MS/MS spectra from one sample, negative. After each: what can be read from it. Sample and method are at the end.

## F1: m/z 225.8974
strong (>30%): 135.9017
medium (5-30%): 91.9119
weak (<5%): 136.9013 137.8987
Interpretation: Likely inorganic or metal-containing ion. CE 35.

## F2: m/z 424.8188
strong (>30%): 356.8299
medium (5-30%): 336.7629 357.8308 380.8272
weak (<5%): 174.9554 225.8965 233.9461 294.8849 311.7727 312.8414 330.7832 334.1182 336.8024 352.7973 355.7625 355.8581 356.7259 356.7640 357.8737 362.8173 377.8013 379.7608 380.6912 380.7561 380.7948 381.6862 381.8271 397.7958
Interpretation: Likely inorganic or metal-containing ion. CE 35.

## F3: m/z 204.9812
strong (>30%): 125.0242 [C6H5O3-]
weak (<5%): 126.0276 161.0032
Interpretation: Likely formula C6H6O6S ([M-H]-, ion C6H5O6S-). CE 35.
Candidates for C6H6O6S [M-H]-, with the chance of each: 0.09 Pyrogallol-2-O-sulfate, O=S(=O)(O)Oc1c(O)cccc1O; 0.07 Pyrogallol-1-O-sulphate, O=S(=O)(O)Oc1cccc(O)c1O; 0.07 O=S(=O)(O)Oc1cc(O)cc(O)c1; 0.03 3-Hydroxy-2-methyl-4-pyrone sulfate, Cc1occc(=O)c1OS(=O)(=O)O; 0.74 other

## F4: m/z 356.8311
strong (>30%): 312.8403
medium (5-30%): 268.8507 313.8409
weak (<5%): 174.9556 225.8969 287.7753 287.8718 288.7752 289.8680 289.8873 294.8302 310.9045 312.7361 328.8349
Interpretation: Likely inorganic or metal-containing ion. CE 35.

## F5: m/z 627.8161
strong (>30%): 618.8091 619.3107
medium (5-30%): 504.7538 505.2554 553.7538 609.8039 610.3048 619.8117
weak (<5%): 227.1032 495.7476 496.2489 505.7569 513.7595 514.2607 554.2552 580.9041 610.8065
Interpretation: Likely inorganic or metal-containing ion. CE 35.

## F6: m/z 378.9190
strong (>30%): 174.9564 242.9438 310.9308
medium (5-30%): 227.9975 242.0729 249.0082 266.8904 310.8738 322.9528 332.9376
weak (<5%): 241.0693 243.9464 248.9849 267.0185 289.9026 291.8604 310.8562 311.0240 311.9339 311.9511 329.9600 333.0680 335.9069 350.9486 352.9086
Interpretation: Likely inorganic or metal-containing ion. CE 35.

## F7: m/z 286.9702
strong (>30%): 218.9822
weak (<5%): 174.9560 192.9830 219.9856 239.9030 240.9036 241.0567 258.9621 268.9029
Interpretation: Likely inorganic or metal-containing ion. CE 35.

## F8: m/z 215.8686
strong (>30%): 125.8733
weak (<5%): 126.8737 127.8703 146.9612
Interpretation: Likely inorganic or metal-containing ion. CE 35.

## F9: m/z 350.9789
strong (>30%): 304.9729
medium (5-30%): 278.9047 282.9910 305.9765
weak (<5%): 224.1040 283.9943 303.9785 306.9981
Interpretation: Likely inorganic or metal-containing ion. CE 35.

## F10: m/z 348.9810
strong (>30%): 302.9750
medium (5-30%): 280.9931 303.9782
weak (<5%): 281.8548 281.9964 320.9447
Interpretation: Likely inorganic or metal-containing ion. CE 35.

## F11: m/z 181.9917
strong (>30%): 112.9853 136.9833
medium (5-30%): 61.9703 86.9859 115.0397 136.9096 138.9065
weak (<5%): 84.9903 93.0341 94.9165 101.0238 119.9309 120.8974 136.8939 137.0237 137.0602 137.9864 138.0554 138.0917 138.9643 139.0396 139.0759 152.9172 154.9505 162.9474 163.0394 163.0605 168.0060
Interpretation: Tentative composition C7H4NO3S-. Some main peaks are unassigned, so the spectrum may be mixed. CE 35.

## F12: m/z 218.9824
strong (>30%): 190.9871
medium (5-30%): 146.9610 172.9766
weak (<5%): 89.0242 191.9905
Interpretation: Likely inorganic or metal-containing ion. CE 35.

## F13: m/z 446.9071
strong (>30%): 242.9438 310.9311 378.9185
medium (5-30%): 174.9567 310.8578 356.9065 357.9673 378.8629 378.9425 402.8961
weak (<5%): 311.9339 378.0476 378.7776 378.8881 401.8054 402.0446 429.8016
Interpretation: Likely inorganic or metal-containing ion. CE 35.

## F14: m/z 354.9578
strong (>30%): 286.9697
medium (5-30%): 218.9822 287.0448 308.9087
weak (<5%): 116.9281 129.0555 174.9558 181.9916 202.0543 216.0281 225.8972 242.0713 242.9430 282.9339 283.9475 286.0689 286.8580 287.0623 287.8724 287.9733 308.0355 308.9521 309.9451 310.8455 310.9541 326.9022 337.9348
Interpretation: Likely inorganic or metal-containing ion. CE 35.

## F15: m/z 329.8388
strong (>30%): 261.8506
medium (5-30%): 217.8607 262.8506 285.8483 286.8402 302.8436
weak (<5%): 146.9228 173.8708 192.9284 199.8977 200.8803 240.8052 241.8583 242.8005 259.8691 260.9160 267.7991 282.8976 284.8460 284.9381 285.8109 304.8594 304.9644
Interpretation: Likely inorganic or metal-containing ion. CE 35.

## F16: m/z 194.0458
strong (>30%): 150.0560 [C8H8NO2-]
medium (5-30%): 151.0592
weak (<5%): 100.0039 137.0240
Interpretation: Tentatively Salicyluric acid, O=C(O)CNC(=O)c1ccccc1O (C9H9NO4, [M-H]-). CE 35.
Candidates for C9H9NO4 [M-H]-, with the chance of each: 0.55 Salicyluric acid, O=C(O)CNC(=O)c1ccccc1O; 0.45 other

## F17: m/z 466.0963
strong (>30%): 386.1387 [C19H21ClN5O2-]
medium (5-30%): 387.1414
weak (<5%): 384.1234 398.1331 430.1188
Interpretation: Tentative composition C19H21ClN5O5S-. CE 35.
Candidates for C19H22ClN5O5S [M-H]-, with the chance of each: 0.05 O=c1n(CCCN2CCN(c3ccc(Cl)c(OS(=O)(=O)O)c3)CC2)nc2ccccn12 (in silico); 0.05 O=c1n(CCCN2CCN(c3ccc(OS(=O)(=O)O)c(Cl)c3)CC2)nc2ccccn12 (in silico); 0.90 other

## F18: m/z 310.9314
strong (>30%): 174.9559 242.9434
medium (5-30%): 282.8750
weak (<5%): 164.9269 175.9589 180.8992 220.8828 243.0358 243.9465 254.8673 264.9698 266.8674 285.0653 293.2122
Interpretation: Likely inorganic or metal-containing ion. CE 35.

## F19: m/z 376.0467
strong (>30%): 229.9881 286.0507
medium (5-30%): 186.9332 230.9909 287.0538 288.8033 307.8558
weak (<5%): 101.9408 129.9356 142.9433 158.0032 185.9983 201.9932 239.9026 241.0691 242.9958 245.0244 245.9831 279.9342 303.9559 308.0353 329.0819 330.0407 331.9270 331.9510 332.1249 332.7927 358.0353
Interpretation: Reads as iron adduct ion (FeC14H19NO6Na-). CE 35.
